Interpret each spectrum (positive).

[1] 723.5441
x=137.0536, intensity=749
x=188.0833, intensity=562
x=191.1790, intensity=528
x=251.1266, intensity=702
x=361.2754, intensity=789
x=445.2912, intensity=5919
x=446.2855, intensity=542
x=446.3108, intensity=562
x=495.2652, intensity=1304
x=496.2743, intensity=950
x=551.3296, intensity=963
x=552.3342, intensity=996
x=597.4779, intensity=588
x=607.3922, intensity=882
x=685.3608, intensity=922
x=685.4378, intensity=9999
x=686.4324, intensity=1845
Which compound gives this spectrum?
Tentative composition C40H76NaO9+. Another ion of the same compound would help confirm this. Elutes at 15.1 min.

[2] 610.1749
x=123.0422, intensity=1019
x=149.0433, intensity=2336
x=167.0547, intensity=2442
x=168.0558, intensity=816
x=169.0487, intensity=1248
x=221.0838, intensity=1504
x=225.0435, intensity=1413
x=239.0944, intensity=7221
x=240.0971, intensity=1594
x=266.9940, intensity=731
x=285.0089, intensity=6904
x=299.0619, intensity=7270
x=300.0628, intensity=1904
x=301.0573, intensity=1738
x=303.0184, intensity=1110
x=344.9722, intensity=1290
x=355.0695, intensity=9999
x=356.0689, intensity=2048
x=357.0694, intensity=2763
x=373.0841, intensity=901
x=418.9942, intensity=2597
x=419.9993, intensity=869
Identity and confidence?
Likely siloxane background ion. Elutes at 15.4 min.

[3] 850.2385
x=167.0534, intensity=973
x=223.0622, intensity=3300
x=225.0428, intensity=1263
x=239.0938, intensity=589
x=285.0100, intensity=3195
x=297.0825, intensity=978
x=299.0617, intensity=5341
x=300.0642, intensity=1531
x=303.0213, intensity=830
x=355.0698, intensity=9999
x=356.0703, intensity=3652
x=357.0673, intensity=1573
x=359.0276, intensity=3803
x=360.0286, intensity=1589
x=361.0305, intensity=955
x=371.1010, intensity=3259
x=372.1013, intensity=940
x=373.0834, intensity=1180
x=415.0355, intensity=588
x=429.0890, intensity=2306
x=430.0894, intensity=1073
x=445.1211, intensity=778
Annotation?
Likely siloxane background ion. Elutes at 14.3 min.

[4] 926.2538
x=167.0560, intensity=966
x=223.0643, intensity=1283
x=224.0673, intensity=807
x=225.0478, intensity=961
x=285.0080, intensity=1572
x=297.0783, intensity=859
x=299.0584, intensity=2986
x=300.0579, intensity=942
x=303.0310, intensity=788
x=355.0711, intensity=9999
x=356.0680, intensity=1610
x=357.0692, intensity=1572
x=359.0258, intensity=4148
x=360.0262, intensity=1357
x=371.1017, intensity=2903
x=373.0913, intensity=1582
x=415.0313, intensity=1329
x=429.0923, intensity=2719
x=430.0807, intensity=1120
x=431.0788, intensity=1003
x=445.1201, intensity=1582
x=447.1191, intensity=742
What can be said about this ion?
Likely siloxane background ion. Elutes at 15.1 min.

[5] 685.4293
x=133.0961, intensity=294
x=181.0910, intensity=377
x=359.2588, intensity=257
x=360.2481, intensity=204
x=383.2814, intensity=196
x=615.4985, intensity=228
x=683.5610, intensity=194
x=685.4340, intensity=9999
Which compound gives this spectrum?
Tentative composition C42H63NaO4P+. Another ion of the same compound would help confirm this. Elutes at 15.1 min.

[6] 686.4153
x=181.0861, intensity=9999, ann=C10H13O3+
x=197.0737, intensity=8643
x=237.1120, intensity=7925
x=347.1369, intensity=7204, ann=C24H20NaO+
x=683.6241, intensity=7382
What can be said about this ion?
Ion C44H57NNaO4+, likely [M+Na]+ of C44H57NO4; structure open. Another ion of the same compound would help confirm this. Elutes at 16.6 min.

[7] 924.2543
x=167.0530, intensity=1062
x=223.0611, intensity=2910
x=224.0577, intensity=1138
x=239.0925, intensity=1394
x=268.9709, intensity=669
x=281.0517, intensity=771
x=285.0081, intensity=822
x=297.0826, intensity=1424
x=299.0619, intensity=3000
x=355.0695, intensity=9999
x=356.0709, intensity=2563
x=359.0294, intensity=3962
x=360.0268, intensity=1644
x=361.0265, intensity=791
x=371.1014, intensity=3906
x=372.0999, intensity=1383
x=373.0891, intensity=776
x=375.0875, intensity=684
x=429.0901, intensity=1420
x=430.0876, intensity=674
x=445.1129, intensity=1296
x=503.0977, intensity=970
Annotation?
Likely siloxane background ion. Elutes at 15.1 min.

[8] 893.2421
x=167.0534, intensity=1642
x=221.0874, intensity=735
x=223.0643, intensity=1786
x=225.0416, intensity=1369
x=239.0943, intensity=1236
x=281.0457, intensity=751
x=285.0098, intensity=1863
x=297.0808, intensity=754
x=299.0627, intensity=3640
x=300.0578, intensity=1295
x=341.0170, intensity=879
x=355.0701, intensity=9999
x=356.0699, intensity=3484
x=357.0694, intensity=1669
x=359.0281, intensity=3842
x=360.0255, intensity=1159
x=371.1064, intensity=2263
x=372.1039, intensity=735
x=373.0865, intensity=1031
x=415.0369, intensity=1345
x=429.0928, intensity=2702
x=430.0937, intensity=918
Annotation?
Likely siloxane background ion. Elutes at 14.3 min.

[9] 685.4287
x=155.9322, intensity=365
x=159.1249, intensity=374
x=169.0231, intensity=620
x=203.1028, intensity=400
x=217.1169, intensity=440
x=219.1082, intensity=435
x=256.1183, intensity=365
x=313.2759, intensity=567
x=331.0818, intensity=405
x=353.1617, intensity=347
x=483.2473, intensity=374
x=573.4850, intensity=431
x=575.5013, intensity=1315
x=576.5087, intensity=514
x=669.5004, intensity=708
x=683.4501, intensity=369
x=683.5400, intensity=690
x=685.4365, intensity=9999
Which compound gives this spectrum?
Tentative composition C42H63NaO4P+. Another ion of the same compound would help confirm this. Elutes at 14.2 min.

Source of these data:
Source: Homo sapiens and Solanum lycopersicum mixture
MS platform: maXis
Study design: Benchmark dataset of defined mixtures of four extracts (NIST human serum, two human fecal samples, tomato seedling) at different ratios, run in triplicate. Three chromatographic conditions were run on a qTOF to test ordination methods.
Serum percent: 20
Extract: 70/30 methanol/water, SPE Oasis HLB
Material: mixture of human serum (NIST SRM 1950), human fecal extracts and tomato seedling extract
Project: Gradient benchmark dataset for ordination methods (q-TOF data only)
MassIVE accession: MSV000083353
